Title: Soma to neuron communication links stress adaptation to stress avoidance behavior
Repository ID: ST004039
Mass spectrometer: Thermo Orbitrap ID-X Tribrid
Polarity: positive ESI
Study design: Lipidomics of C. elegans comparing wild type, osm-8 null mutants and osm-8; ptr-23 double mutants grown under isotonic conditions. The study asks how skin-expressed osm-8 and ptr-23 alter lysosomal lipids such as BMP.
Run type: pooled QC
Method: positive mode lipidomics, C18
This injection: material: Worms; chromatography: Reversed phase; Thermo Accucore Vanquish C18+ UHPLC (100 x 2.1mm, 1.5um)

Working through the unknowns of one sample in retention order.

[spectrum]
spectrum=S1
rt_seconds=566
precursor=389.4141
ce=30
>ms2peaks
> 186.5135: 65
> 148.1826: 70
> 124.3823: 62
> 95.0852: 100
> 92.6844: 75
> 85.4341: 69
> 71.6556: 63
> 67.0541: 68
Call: Ion formula probably C28H53+. This scan alone may not settle the call. Some main peaks are unassigned, so the spectrum may be mixed. The spectrum may be mixed.

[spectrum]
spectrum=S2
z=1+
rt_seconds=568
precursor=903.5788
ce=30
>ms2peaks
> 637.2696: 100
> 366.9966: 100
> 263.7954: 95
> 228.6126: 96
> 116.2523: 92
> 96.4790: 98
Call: Ion formula probably C47H85NO13P+. The selected precursor is its M+1 isotope peak.

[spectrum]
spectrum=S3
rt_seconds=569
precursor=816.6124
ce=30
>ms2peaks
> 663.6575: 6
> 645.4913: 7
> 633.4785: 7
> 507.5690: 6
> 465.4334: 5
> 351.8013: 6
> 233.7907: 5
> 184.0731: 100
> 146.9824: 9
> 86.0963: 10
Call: Ion formula probably C45H87NO9P+. Likely class: Glycerophospholipids. This scan alone may not settle the call.
Peak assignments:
86.0963: C5H12N+
184.0731: C5H15NO4P+

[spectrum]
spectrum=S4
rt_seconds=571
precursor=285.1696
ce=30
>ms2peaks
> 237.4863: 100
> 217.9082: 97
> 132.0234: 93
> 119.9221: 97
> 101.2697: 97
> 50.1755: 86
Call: Ion formula probably C15H25O5+. This ion alone may not settle the call. Some main peaks are unassigned, so the spectrum may be mixed.

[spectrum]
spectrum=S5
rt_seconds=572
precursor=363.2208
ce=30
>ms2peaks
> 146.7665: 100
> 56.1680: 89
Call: Ion formula probably C17H32NO7+. The selected precursor is its M+1 isotope peak.

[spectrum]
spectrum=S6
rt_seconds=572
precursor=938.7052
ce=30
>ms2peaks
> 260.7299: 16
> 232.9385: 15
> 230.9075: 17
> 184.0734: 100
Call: Ion formula probably C50H101NO12P+.
Peak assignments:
184.0734: C5H15NO4P+

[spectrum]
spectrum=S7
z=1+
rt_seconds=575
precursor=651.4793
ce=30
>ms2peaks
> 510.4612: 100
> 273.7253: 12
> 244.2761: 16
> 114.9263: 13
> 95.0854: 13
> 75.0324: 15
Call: Ion formula probably C34H69NO8P+. The selected precursor is its M+1 isotope peak.

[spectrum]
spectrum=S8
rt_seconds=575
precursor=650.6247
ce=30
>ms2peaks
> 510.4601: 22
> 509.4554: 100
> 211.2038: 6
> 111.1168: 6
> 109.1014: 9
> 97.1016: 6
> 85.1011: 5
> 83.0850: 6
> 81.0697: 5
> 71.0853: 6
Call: Small ions: 111.1168 C8H15+, 109.1014 C8H13+, 85.1011 C6H13+, 83.0850 C6H11+, 81.0697 C6H9+, 71.0853 C5H11+.

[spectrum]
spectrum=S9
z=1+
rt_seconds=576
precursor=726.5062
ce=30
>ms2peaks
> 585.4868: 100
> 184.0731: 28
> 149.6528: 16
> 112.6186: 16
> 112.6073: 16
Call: Composition C40H73NO8P+; not identified further. Likely class: Glycerophospholipids.
Peak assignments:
184.0731: C5H15NO4P+
585.4868: C38H65O4+

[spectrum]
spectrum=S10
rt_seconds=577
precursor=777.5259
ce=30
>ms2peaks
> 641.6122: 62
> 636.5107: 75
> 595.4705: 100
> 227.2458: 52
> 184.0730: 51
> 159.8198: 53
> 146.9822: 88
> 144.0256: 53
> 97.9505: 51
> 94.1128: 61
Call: Ion formula probably C44H75NO8P+. The selected precursor is its M+1 isotope peak.

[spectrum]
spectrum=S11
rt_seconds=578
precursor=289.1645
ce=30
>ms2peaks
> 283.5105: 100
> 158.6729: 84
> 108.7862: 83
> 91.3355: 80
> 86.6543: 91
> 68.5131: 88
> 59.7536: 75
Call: Ion formula probably C14H25O6+. This ion alone may not settle the call. Some main peaks are unassigned, so the spectrum may be mixed.

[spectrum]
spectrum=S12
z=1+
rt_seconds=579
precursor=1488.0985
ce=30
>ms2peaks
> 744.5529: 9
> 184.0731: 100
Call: Ion formula probably C82H157N2O16P2+.
Peak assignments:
184.0731: C5H15NO4P+

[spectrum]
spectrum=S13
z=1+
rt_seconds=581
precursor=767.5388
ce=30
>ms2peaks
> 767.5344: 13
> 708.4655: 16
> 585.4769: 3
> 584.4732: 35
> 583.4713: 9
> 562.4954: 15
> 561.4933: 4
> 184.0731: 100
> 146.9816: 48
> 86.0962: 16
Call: Composition C41H78NNaO8P+; not identified further. Likely class: Glycerophospholipids. The selected precursor is its M+1 isotope peak.

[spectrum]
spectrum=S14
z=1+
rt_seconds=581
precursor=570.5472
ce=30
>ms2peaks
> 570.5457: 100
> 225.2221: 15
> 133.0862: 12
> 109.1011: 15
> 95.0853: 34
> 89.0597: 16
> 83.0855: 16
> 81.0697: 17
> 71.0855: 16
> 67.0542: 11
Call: Small ions: 109.1011 C8H13+, 95.0853 C7H11+, 89.0597 C4H9O2+, 83.0855 C6H11+, 81.0697 C6H9+, 71.0855 C5H11+, 67.0542 C5H7+.

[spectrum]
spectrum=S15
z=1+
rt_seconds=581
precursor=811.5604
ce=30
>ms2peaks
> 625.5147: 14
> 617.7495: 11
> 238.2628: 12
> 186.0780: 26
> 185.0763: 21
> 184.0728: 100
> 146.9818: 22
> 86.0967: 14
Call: Ion formula probably C44H80N2O9P+. This scan alone may not settle the call.
Peak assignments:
86.0967: C5H12N+
184.0728: C5H15NO4P+

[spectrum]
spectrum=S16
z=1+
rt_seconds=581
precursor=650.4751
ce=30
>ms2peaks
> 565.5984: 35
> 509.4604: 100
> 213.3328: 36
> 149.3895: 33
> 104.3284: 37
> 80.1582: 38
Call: Ion formula probably C34H69NO8P+. This scan alone may not settle the call. Some main peaks are unassigned, so the spectrum may be mixed.

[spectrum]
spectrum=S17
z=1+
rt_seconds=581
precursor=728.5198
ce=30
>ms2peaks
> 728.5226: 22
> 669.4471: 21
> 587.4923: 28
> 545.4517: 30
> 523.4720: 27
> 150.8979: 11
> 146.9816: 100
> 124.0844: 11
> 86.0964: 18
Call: C38H76NNaO8P+; most likely C38H76NO8P as [M+Na]+. No structure assigned. Likely class: Glycerophospholipids.
Peak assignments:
86.0964: C5H12N+
146.9816: C2H5NaO4P+
523.4720: C33H63O4+
545.4517: C33H62NaO4+
669.4471: C35H67NaO8P+ (loss of C3H9N)
728.5226: C38H76NNaO8P+ (precursor)

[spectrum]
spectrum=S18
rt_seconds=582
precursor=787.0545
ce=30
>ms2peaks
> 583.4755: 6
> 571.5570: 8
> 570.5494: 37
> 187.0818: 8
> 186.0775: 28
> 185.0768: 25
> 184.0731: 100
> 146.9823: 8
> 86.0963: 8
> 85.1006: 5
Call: Small ions: 86.0963 C5H12N+, 85.1006 C6H13+.

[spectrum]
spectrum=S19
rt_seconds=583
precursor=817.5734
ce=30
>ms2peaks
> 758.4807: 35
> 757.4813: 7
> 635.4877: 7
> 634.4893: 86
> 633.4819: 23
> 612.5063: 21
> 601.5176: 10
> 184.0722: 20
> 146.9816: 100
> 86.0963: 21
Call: Small ions: 86.0963 C5H12N+.

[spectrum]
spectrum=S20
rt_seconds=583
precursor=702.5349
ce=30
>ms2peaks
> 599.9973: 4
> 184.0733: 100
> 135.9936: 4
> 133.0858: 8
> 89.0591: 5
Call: Small ions: 133.0858 C6H13O3+, 89.0591 C4H9O2+.

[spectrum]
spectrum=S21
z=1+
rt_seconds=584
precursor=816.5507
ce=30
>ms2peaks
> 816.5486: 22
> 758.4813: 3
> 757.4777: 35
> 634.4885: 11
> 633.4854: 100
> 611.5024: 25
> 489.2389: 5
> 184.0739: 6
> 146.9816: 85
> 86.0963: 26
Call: C45H80NNaO8P+; most likely C45H80NO8P as [M+Na]+. No structure assigned. Likely class: Glycerophospholipids.
Peak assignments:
86.0963: C5H12N+
146.9816: C2H5NaO4P+
184.0739: C5H15NO4P+
611.5024: C40H67O4+
757.4777: C42H71NaO8P+ (loss of C3H9N)
816.5486: C45H80NNaO8P+ (precursor)

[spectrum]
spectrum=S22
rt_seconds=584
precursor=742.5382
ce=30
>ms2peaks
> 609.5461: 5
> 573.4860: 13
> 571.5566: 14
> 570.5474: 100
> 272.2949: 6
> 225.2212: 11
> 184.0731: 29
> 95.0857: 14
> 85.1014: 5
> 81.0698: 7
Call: Ion formula probably C41H77NO8P+. The spectrum may be mixed.

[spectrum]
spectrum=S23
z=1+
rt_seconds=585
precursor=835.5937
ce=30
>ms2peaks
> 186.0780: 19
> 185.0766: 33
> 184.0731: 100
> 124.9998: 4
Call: Ion formula probably C47H84N2O8P+. This ion alone may not settle the call.
Peak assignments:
184.0731: C5H15NO4P+

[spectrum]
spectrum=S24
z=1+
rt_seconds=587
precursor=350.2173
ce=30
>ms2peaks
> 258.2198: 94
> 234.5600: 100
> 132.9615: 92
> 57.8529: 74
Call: Ion formula probably C16H32NO7+. This ion alone may not settle the call. Some main peaks are unassigned, so the spectrum may be mixed.

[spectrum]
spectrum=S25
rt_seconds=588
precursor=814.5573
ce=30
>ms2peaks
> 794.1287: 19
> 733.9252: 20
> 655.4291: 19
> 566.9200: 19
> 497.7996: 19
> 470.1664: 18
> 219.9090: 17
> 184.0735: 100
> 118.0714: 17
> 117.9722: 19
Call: Ion formula probably C44H81NO10P+. This scan alone may not settle the call. Some main peaks are unassigned, so the spectrum may be mixed. The spectrum may be mixed.

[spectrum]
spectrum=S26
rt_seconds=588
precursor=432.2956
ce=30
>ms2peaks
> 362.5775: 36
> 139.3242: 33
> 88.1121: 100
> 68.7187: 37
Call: Ion formula probably C22H42NO7+. This scan alone may not settle the call. Some main peaks are unassigned, so the spectrum may be mixed. The spectrum may be mixed.

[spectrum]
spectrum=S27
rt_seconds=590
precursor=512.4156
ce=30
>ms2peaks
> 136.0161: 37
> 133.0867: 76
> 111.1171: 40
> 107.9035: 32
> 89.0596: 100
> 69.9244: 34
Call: C26H58NO8+; most likely C26H54O8 as [M+NH4]+. No structure assigned.

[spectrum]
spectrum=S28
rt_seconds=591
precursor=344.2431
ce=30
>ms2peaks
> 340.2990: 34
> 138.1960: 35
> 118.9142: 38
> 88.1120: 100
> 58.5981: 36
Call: Ion formula probably C18H34NO5+. Some main peaks are unassigned, so the spectrum may be mixed. The spectrum may be mixed.

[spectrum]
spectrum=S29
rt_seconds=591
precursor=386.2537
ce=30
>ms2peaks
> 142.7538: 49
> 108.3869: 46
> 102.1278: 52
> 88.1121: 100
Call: Ion formula probably C20H36NO6+. This scan alone may not settle the call. The spectrum may be mixed.
Peak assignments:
88.1121: C5H14N+
102.1278: C6H16N+

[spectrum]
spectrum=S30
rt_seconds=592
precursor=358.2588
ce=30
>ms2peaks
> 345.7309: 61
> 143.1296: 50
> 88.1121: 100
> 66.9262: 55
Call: Ion formula probably C19H36NO5+. This scan alone may not settle the call. The spectrum may be mixed.
Peak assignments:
88.1121: C5H14N+

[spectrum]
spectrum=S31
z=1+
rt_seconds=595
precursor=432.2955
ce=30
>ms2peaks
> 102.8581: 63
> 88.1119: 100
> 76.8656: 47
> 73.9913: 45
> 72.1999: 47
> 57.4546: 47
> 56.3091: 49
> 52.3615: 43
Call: Ion formula probably C22H42NO7+. This scan alone may not settle the call. Some main peaks are unassigned, so the spectrum may be mixed. The spectrum may be mixed.

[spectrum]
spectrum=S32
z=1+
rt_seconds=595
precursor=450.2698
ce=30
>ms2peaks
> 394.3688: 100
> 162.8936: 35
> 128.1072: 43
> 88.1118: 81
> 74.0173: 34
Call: Ion formula probably C21H40NO9+. May be an in-source fragment. Some main peaks are unassigned, so the spectrum may be mixed. The spectrum may be mixed.

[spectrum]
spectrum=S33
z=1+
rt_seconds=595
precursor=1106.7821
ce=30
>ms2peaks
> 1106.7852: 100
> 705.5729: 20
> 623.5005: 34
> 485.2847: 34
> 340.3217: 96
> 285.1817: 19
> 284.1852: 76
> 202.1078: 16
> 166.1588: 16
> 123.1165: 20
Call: Small ions: 166.1588 C11H20N+, 123.1165 C9H15+.

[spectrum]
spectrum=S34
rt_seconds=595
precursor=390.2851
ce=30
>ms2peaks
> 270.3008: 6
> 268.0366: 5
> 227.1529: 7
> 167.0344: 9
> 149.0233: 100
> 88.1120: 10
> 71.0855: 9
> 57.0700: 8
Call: Ion formula probably C20H40NO6+. This ion alone may not settle the call. The spectrum may be mixed.
Peak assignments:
57.0700: C4H9+
71.0855: C5H11+
88.1120: C5H14N+
149.0233: C8H5O3+
167.0344: C8H7O4+
